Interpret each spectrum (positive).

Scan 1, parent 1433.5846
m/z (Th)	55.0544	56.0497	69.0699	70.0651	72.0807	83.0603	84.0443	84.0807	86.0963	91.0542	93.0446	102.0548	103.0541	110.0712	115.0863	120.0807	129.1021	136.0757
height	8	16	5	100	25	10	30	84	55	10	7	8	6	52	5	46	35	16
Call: Low-mass fragments fit 136.0757 C8H10NO+, 129.1021 C6H13N2O+, 120.0807 C8H10N+, 110.0712 C5H8N3+, 103.0541 C8H7+, 102.0548 C4H8NO2+, 93.0446 C5H5N2+, 91.0542 C7H7+, 86.0963 C5H12N+, 84.0807 C5H10N+, 84.0443 C4H6NO+, 83.0603 C4H7N2+, 72.0807 C4H10N+, 70.0651 C4H8N+, 69.0699 C5H9+, 56.0497 C3H6N+, 55.0544 C4H7+. Commonly read as 136.0757 (tyrosine immonium), 120.0807 (phenylalanine immonium), 110.0712 (histidine immonium), though other structures fit. No confident formula. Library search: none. RT = 325 s

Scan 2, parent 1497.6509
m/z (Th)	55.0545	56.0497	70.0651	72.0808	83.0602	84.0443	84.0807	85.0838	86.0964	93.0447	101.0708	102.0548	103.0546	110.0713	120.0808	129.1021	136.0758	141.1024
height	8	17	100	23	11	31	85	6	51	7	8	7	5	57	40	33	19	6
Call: Low-mass fragments fit 141.1024 C7H13N2O+, 136.0758 C8H10NO+, 129.1021 C6H13N2O+, 120.0808 C8H10N+, 110.0713 C5H8N3+, 102.0548 C4H8NO2+, 101.0708 C4H9N2O+, 93.0447 C5H5N2+, 86.0964 C5H12N+, 84.0807 C5H10N+, 84.0443 C4H6NO+, 83.0602 C4H7N2+, 72.0808 C4H10N+, 70.0651 C4H8N+, 56.0497 C3H6N+, 55.0545 C4H7+. Commonly read as 136.0758 (tyrosine immonium), 120.0808 (phenylalanine immonium), 110.0713 (histidine immonium), though other structures fit. No confident formula. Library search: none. RT = 322 s

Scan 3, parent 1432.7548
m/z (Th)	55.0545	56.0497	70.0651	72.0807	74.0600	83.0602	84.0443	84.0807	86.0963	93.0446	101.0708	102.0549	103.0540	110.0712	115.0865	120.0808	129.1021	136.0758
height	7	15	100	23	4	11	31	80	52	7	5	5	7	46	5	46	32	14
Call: Low-mass fragments fit 136.0758 C8H10NO+, 129.1021 C6H13N2O+, 120.0808 C8H10N+, 115.0865 C5H11N2O+, 110.0712 C5H8N3+, 103.0540 C8H7+, 102.0549 C4H8NO2+, 101.0708 C4H9N2O+, 93.0446 C5H5N2+, 86.0963 C5H12N+, 84.0807 C5H10N+, 84.0443 C4H6NO+, 83.0602 C4H7N2+, 72.0807 C4H10N+, 70.0651 C4H8N+, 56.0497 C3H6N+, 55.0545 C4H7+. Commonly read as 120.0808 (phenylalanine immonium), 110.0712 (histidine immonium), 86.0963 (leucine or isoleucine immonium), though other structures fit. No confident formula. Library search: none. RT = 319 s

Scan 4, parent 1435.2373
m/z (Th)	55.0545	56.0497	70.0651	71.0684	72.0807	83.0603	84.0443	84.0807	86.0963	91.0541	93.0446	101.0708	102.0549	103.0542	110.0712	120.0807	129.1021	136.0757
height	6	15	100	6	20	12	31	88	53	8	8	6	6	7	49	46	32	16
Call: Low-mass fragments fit 136.0757 C8H10NO+, 129.1021 C6H13N2O+, 120.0807 C8H10N+, 110.0712 C5H8N3+, 103.0542 C8H7+, 102.0549 C4H8NO2+, 101.0708 C4H9N2O+, 93.0446 C5H5N2+, 91.0541 C7H7+, 86.0963 C5H12N+, 84.0807 C5H10N+, 84.0443 C4H6NO+, 83.0603 C4H7N2+, 72.0807 C4H10N+, 70.0651 C4H8N+, 56.0497 C3H6N+, 55.0545 C4H7+. Commonly read as 136.0757 (tyrosine immonium), 120.0807 (phenylalanine immonium), 110.0712 (histidine immonium), though other structures fit. No confident formula. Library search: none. RT = 325 s

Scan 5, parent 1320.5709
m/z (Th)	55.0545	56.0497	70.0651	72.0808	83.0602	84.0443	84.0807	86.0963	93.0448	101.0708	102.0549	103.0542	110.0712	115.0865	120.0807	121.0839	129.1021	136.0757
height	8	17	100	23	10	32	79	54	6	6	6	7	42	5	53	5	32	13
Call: Low-mass fragments fit 136.0757 C8H10NO+, 129.1021 C6H13N2O+, 120.0807 C8H10N+, 110.0712 C5H8N3+, 103.0542 C8H7+, 102.0549 C4H8NO2+, 101.0708 C4H9N2O+, 93.0448 C5H5N2+, 86.0963 C5H12N+, 84.0807 C5H10N+, 84.0443 C4H6NO+, 83.0602 C4H7N2+, 72.0808 C4H10N+, 70.0651 C4H8N+, 56.0497 C3H6N+, 55.0545 C4H7+. Commonly read as 120.0807 (phenylalanine immonium), 110.0712 (histidine immonium), 86.0963 (leucine or isoleucine immonium), though other structures fit. No confident formula. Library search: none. RT = 321 s

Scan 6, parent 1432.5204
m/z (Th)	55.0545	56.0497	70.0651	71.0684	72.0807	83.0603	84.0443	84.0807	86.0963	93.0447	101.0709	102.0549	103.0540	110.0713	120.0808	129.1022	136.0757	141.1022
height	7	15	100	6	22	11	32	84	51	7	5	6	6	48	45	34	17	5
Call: Low-mass fragments fit 141.1022 C7H13N2O+, 136.0757 C8H10NO+, 129.1022 C6H13N2O+, 120.0808 C8H10N+, 110.0713 C5H8N3+, 103.0540 C8H7+, 102.0549 C4H8NO2+, 101.0709 C4H9N2O+, 93.0447 C5H5N2+, 86.0963 C5H12N+, 84.0807 C5H10N+, 84.0443 C4H6NO+, 83.0603 C4H7N2+, 72.0807 C4H10N+, 70.0651 C4H8N+, 56.0497 C3H6N+, 55.0545 C4H7+. Commonly read as 136.0757 (tyrosine immonium), 120.0808 (phenylalanine immonium), 110.0713 (histidine immonium), though other structures fit. No confident formula. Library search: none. RT = 325 s

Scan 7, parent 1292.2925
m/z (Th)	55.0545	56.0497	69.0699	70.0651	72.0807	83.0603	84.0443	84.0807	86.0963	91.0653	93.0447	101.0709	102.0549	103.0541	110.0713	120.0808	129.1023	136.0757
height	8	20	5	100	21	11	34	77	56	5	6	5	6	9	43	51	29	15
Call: Low-mass fragments fit 136.0757 C8H10NO+, 129.1023 C6H13N2O+, 120.0808 C8H10N+, 110.0713 C5H8N3+, 103.0541 C8H7+, 102.0549 C4H8NO2+, 101.0709 C4H9N2O+, 93.0447 C5H5N2+, 86.0963 C5H12N+, 84.0807 C5H10N+, 84.0443 C4H6NO+, 83.0603 C4H7N2+, 72.0807 C4H10N+, 70.0651 C4H8N+, 69.0699 C5H9+, 56.0497 C3H6N+, 55.0545 C4H7+. Commonly read as 136.0757 (tyrosine immonium), 120.0808 (phenylalanine immonium), 110.0713 (histidine immonium), though other structures fit. No confident formula. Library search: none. RT = 325 s

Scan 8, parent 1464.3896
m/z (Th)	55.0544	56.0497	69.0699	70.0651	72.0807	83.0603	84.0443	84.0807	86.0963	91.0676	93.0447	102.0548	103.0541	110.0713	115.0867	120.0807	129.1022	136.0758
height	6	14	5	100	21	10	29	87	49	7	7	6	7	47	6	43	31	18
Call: Low-mass fragments fit 136.0758 C8H10NO+, 129.1022 C6H13N2O+, 120.0807 C8H10N+, 115.0867 C5H11N2O+, 110.0713 C5H8N3+, 103.0541 C8H7+, 102.0548 C4H8NO2+, 93.0447 C5H5N2+, 86.0963 C5H12N+, 84.0807 C5H10N+, 84.0443 C4H6NO+, 83.0603 C4H7N2+, 72.0807 C4H10N+, 70.0651 C4H8N+, 69.0699 C5H9+, 56.0497 C3H6N+, 55.0544 C4H7+. Commonly read as 136.0758 (tyrosine immonium), 120.0807 (phenylalanine immonium), 110.0713 (histidine immonium), though other structures fit. No confident formula. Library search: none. RT = 318 s

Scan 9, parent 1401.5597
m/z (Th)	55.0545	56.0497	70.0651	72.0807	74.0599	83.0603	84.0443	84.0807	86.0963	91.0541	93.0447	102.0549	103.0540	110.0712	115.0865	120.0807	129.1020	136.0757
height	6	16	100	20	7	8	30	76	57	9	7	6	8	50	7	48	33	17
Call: Low-mass fragments fit 136.0757 C8H10NO+, 129.1020 C6H13N2O+, 120.0807 C8H10N+, 115.0865 C5H11N2O+, 110.0712 C5H8N3+, 103.0540 C8H7+, 102.0549 C4H8NO2+, 93.0447 C5H5N2+, 91.0541 C7H7+, 86.0963 C5H12N+, 84.0807 C5H10N+, 84.0443 C4H6NO+, 83.0603 C4H7N2+, 74.0599 C3H8NO+, 72.0807 C4H10N+, 70.0651 C4H8N+, 56.0497 C3H6N+, 55.0545 C4H7+. Commonly read as 136.0757 (tyrosine immonium), 120.0807 (phenylalanine immonium), 110.0712 (histidine immonium), though other structures fit. No confident formula. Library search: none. RT = 320 s

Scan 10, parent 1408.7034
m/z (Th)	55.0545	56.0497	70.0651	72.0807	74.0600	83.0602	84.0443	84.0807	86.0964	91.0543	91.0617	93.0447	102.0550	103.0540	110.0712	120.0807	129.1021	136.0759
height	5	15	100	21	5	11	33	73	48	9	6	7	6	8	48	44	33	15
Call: Low-mass fragments fit 136.0759 C8H10NO+, 129.1021 C6H13N2O+, 120.0807 C8H10N+, 110.0712 C5H8N3+, 103.0540 C8H7+, 102.0550 C4H8NO2+, 93.0447 C5H5N2+, 91.0543 C7H7+, 86.0964 C5H12N+, 84.0807 C5H10N+, 84.0443 C4H6NO+, 83.0602 C4H7N2+, 72.0807 C4H10N+, 70.0651 C4H8N+, 56.0497 C3H6N+, 55.0545 C4H7+. Commonly read as 136.0759 (tyrosine immonium), 120.0807 (phenylalanine immonium), 110.0712 (histidine immonium), though other structures fit. No confident formula. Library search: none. RT = 320 s

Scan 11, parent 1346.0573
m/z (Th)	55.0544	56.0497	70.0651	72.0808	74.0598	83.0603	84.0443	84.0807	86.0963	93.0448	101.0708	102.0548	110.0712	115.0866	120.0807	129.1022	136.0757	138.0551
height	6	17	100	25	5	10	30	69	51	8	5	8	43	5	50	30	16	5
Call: Low-mass fragments fit 136.0757 C8H10NO+, 129.1022 C6H13N2O+, 120.0807 C8H10N+, 115.0866 C5H11N2O+, 110.0712 C5H8N3+, 102.0548 C4H8NO2+, 93.0448 C5H5N2+, 86.0963 C5H12N+, 84.0807 C5H10N+, 84.0443 C4H6NO+, 83.0603 C4H7N2+, 72.0808 C4H10N+, 70.0651 C4H8N+, 56.0497 C3H6N+, 55.0544 C4H7+. Commonly read as 136.0757 (tyrosine immonium), 120.0807 (phenylalanine immonium), 110.0712 (histidine immonium), though other structures fit. No confident formula. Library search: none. RT = 324 s

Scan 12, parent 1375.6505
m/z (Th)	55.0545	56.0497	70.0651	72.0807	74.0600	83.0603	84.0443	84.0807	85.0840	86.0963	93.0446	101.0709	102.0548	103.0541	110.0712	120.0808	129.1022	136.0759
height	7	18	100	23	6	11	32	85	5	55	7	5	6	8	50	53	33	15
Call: Low-mass fragments fit 136.0759 C8H10NO+, 129.1022 C6H13N2O+, 120.0808 C8H10N+, 110.0712 C5H8N3+, 103.0541 C8H7+, 102.0548 C4H8NO2+, 101.0709 C4H9N2O+, 93.0446 C5H5N2+, 86.0963 C5H12N+, 84.0807 C5H10N+, 84.0443 C4H6NO+, 83.0603 C4H7N2+, 74.0600 C3H8NO+, 72.0807 C4H10N+, 70.0651 C4H8N+, 56.0497 C3H6N+, 55.0545 C4H7+. Commonly read as 120.0808 (phenylalanine immonium), 110.0712 (histidine immonium), 86.0963 (leucine or isoleucine immonium), though other structures fit. No confident formula. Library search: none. RT = 322 s

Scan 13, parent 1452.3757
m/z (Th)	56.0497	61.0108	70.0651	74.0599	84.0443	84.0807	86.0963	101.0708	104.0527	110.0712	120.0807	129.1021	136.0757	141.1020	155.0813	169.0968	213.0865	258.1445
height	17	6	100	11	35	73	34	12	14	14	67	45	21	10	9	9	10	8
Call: Low-mass fragments fit 169.0968 C8H13N2O2+, 155.0813 C7H11N2O2+, 141.1020 C7H13N2O+, 136.0757 C8H10NO+, 129.1021 C6H13N2O+, 120.0807 C8H10N+, 110.0712 C5H8N3+, 101.0708 C4H9N2O+, 86.0963 C5H12N+, 84.0807 C5H10N+, 84.0443 C4H6NO+, 74.0599 C3H8NO+, 70.0651 C4H8N+, 56.0497 C3H6N+. Commonly read as 136.0757 (tyrosine immonium), 120.0807 (phenylalanine immonium), 86.0963 (leucine or isoleucine immonium), though other structures fit. No confident formula. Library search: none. RT = 318 s

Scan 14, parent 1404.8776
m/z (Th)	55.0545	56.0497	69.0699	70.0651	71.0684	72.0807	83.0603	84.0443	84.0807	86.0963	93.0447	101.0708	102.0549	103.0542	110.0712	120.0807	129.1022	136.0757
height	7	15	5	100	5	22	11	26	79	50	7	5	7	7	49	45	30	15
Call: Low-mass fragments fit 136.0757 C8H10NO+, 129.1022 C6H13N2O+, 120.0807 C8H10N+, 110.0712 C5H8N3+, 103.0542 C8H7+, 102.0549 C4H8NO2+, 101.0708 C4H9N2O+, 93.0447 C5H5N2+, 86.0963 C5H12N+, 84.0807 C5H10N+, 84.0443 C4H6NO+, 83.0603 C4H7N2+, 72.0807 C4H10N+, 70.0651 C4H8N+, 56.0497 C3H6N+, 55.0545 C4H7+. Commonly read as 136.0757 (tyrosine immonium), 120.0807 (phenylalanine immonium), 110.0712 (histidine immonium), though other structures fit. No confident formula. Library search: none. RT = 321 s

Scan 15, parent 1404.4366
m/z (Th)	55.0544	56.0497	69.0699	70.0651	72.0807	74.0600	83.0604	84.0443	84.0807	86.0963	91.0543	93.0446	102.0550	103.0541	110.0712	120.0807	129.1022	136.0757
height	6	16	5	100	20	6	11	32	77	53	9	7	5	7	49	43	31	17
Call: Low-mass fragments fit 136.0757 C8H10NO+, 129.1022 C6H13N2O+, 120.0807 C8H10N+, 110.0712 C5H8N3+, 103.0541 C8H7+, 102.0550 C4H8NO2+, 93.0446 C5H5N2+, 91.0543 C7H7+, 86.0963 C5H12N+, 84.0807 C5H10N+, 84.0443 C4H6NO+, 83.0604 C4H7N2+, 74.0600 C3H8NO+, 72.0807 C4H10N+, 70.0651 C4H8N+, 56.0497 C3H6N+, 55.0544 C4H7+. Commonly read as 136.0757 (tyrosine immonium), 120.0807 (phenylalanine immonium), 110.0712 (histidine immonium), though other structures fit. No confident formula. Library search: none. RT = 325 s

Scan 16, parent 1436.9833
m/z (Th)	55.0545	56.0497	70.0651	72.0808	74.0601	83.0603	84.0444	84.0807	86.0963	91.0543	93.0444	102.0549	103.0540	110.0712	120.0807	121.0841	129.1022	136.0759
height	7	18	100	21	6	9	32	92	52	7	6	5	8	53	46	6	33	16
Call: Low-mass fragments fit 136.0759 C8H10NO+, 129.1022 C6H13N2O+, 120.0807 C8H10N+, 110.0712 C5H8N3+, 103.0540 C8H7+, 102.0549 C4H8NO2+, 93.0444 C5H5N2+, 91.0543 C7H7+, 86.0963 C5H12N+, 84.0807 C5H10N+, 84.0444 C4H6NO+, 83.0603 C4H7N2+, 74.0601 C3H8NO+, 72.0808 C4H10N+, 70.0651 C4H8N+, 56.0497 C3H6N+, 55.0545 C4H7+. Commonly read as 136.0759 (tyrosine immonium), 120.0807 (phenylalanine immonium), 110.0712 (histidine immonium), though other structures fit. No confident formula. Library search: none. RT = 324 s

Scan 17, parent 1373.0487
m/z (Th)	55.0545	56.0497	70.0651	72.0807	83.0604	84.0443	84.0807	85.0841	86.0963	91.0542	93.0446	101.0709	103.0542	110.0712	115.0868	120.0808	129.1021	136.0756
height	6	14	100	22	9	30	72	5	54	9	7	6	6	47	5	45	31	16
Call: Low-mass fragments fit 136.0756 C8H10NO+, 129.1021 C6H13N2O+, 120.0808 C8H10N+, 110.0712 C5H8N3+, 103.0542 C8H7+, 101.0709 C4H9N2O+, 93.0446 C5H5N2+, 91.0542 C7H7+, 86.0963 C5H12N+, 84.0807 C5H10N+, 84.0443 C4H6NO+, 83.0604 C4H7N2+, 72.0807 C4H10N+, 70.0651 C4H8N+, 56.0497 C3H6N+, 55.0545 C4H7+. Commonly read as 136.0756 (tyrosine immonium), 120.0808 (phenylalanine immonium), 110.0712 (histidine immonium), though other structures fit. No confident formula. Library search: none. RT = 324 s

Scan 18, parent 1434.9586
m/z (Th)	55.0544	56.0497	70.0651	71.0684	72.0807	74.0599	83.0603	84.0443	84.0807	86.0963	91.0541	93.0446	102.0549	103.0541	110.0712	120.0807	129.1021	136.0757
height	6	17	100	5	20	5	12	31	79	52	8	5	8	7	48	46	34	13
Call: Low-mass fragments fit 136.0757 C8H10NO+, 129.1021 C6H13N2O+, 120.0807 C8H10N+, 110.0712 C5H8N3+, 103.0541 C8H7+, 102.0549 C4H8NO2+, 93.0446 C5H5N2+, 91.0541 C7H7+, 86.0963 C5H12N+, 84.0807 C5H10N+, 84.0443 C4H6NO+, 83.0603 C4H7N2+, 74.0599 C3H8NO+, 72.0807 C4H10N+, 70.0651 C4H8N+, 56.0497 C3H6N+, 55.0544 C4H7+. Commonly read as 120.0807 (phenylalanine immonium), 110.0712 (histidine immonium), 86.0963 (leucine or isoleucine immonium), though other structures fit. No confident formula. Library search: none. RT = 323 s

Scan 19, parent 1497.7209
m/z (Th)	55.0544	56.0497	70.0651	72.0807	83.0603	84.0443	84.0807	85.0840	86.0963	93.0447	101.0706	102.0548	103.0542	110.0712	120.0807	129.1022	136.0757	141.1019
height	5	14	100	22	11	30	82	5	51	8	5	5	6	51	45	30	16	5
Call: Low-mass fragments fit 141.1019 C7H13N2O+, 136.0757 C8H10NO+, 129.1022 C6H13N2O+, 120.0807 C8H10N+, 110.0712 C5H8N3+, 103.0542 C8H7+, 101.0706 C4H9N2O+, 93.0447 C5H5N2+, 86.0963 C5H12N+, 84.0807 C5H10N+, 84.0443 C4H6NO+, 83.0603 C4H7N2+, 72.0807 C4H10N+, 70.0651 C4H8N+, 56.0497 C3H6N+, 55.0544 C4H7+. Commonly read as 136.0757 (tyrosine immonium), 120.0807 (phenylalanine immonium), 110.0712 (histidine immonium), though other structures fit. No confident formula. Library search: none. RT = 319 s

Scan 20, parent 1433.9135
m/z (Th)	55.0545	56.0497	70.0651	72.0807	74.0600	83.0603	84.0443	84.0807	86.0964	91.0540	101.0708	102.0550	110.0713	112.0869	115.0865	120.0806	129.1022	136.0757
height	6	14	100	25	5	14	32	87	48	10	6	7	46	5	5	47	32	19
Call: Low-mass fragments fit 136.0757 C8H10NO+, 129.1022 C6H13N2O+, 120.0806 C8H10N+, 115.0865 C5H11N2O+, 112.0869 C5H10N3+, 110.0713 C5H8N3+, 102.0550 C4H8NO2+, 101.0708 C4H9N2O+, 91.0540 C7H7+, 86.0964 C5H12N+, 84.0807 C5H10N+, 84.0443 C4H6NO+, 83.0603 C4H7N2+, 74.0600 C3H8NO+, 72.0807 C4H10N+, 70.0651 C4H8N+, 56.0497 C3H6N+, 55.0545 C4H7+. Commonly read as 136.0757 (tyrosine immonium), 120.0806 (phenylalanine immonium), 110.0713 (histidine immonium), though other structures fit. No confident formula. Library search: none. RT = 323 s

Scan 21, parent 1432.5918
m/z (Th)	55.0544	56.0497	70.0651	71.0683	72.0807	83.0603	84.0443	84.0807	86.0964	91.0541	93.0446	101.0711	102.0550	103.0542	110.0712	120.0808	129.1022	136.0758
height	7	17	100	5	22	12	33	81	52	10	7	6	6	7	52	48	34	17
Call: Low-mass fragments fit 136.0758 C8H10NO+, 129.1022 C6H13N2O+, 120.0808 C8H10N+, 110.0712 C5H8N3+, 103.0542 C8H7+, 102.0550 C4H8NO2+, 101.0711 C4H9N2O+, 93.0446 C5H5N2+, 91.0541 C7H7+, 86.0964 C5H12N+, 84.0807 C5H10N+, 84.0443 C4H6NO+, 83.0603 C4H7N2+, 72.0807 C4H10N+, 70.0651 C4H8N+, 56.0497 C3H6N+, 55.0544 C4H7+. Commonly read as 136.0758 (tyrosine immonium), 120.0808 (phenylalanine immonium), 110.0712 (histidine immonium), though other structures fit. No confident formula. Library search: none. RT = 321 s

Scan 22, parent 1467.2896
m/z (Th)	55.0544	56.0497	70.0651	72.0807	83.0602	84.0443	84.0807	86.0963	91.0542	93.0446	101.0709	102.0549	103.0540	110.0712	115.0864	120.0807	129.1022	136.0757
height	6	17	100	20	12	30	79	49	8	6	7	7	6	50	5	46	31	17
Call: Low-mass fragments fit 136.0757 C8H10NO+, 129.1022 C6H13N2O+, 120.0807 C8H10N+, 115.0864 C5H11N2O+, 110.0712 C5H8N3+, 103.0540 C8H7+, 102.0549 C4H8NO2+, 101.0709 C4H9N2O+, 93.0446 C5H5N2+, 91.0542 C7H7+, 86.0963 C5H12N+, 84.0807 C5H10N+, 84.0443 C4H6NO+, 83.0602 C4H7N2+, 72.0807 C4H10N+, 70.0651 C4H8N+, 56.0497 C3H6N+, 55.0544 C4H7+. Commonly read as 136.0757 (tyrosine immonium), 120.0807 (phenylalanine immonium), 110.0712 (histidine immonium), though other structures fit. No confident formula. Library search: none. RT = 320 s

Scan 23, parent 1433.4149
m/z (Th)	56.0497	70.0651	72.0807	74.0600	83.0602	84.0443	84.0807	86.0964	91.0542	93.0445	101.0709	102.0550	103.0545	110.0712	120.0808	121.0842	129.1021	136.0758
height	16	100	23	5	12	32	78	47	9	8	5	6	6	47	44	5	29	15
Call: Low-mass fragments fit 136.0758 C8H10NO+, 129.1021 C6H13N2O+, 120.0808 C8H10N+, 110.0712 C5H8N3+, 103.0545 C8H7+, 102.0550 C4H8NO2+, 101.0709 C4H9N2O+, 93.0445 C5H5N2+, 91.0542 C7H7+, 86.0964 C5H12N+, 84.0807 C5H10N+, 84.0443 C4H6NO+, 83.0602 C4H7N2+, 74.0600 C3H8NO+, 72.0807 C4H10N+, 70.0651 C4H8N+, 56.0497 C3H6N+. Commonly read as 136.0758 (tyrosine immonium), 120.0808 (phenylalanine immonium), 110.0712 (histidine immonium), though other structures fit. No confident formula. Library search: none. RT = 323 s

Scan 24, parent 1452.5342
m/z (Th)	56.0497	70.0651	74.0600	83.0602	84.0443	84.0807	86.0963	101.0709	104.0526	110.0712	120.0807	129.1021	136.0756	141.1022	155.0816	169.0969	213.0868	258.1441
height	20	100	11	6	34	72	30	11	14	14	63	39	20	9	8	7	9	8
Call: Low-mass fragments fit 169.0969 C8H13N2O2+, 155.0816 C7H11N2O2+, 141.1022 C7H13N2O+, 136.0756 C8H10NO+, 129.1021 C6H13N2O+, 120.0807 C8H10N+, 110.0712 C5H8N3+, 101.0709 C4H9N2O+, 86.0963 C5H12N+, 84.0807 C5H10N+, 84.0443 C4H6NO+, 83.0602 C4H7N2+, 74.0600 C3H8NO+, 70.0651 C4H8N+, 56.0497 C3H6N+. Commonly read as 136.0756 (tyrosine immonium), 120.0807 (phenylalanine immonium), 86.0963 (leucine or isoleucine immonium), though other structures fit. No confident formula. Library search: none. RT = 319 s

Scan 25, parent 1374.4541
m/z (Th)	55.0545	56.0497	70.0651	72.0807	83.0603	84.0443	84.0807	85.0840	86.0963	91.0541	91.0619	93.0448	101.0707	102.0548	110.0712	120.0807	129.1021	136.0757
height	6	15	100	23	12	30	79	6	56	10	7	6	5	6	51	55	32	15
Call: Low-mass fragments fit 136.0757 C8H10NO+, 129.1021 C6H13N2O+, 120.0807 C8H10N+, 110.0712 C5H8N3+, 102.0548 C4H8NO2+, 93.0448 C5H5N2+, 91.0541 C7H7+, 86.0963 C5H12N+, 84.0807 C5H10N+, 84.0443 C4H6NO+, 83.0603 C4H7N2+, 72.0807 C4H10N+, 70.0651 C4H8N+, 56.0497 C3H6N+, 55.0545 C4H7+. Commonly read as 120.0807 (phenylalanine immonium), 110.0712 (histidine immonium), 86.0963 (leucine or isoleucine immonium), though other structures fit. No confident formula. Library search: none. RT = 319 s

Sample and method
Sample origin: Mus musculus
Acquired on: Q Exactive
This injection: extract: 70% methanol; material: blood serum; genotype: wild type
Data set: BAAT knockout mouse metabolome
Keywords: Mouse, bile acid, BAAT
